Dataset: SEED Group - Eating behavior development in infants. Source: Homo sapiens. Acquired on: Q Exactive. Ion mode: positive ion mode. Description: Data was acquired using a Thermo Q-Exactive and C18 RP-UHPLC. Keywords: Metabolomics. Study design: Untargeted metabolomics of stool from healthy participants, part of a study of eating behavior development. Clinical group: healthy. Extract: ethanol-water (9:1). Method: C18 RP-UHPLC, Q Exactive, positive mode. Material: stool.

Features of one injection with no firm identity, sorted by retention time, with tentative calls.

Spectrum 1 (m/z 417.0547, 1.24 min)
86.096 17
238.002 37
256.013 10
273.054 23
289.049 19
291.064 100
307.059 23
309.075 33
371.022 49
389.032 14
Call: Small ions: 86.096 C5H12N+. Often a marker: 86.096 (leucine or isoleucine immonium); isomers are possible. No formula scored well. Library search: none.

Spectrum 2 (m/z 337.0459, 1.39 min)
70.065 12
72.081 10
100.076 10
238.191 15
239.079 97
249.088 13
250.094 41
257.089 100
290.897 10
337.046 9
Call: Mass differences fit SO3 to 257.089. Small ions: 72.081 C4H10N+, 70.065 C4H8N+. Formula candidates: C12H14N2NaO6S+ 0.10. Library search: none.

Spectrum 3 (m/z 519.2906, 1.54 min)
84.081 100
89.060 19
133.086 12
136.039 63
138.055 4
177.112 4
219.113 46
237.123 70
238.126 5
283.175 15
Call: Small ions: 89.060 C4H9O2+, 84.081 C5H10N+. Often a marker: 89.060 (polyethylene glycol unit), 84.081 (lysine or pipecolate immonium); isomers are possible. No formula scored well. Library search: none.
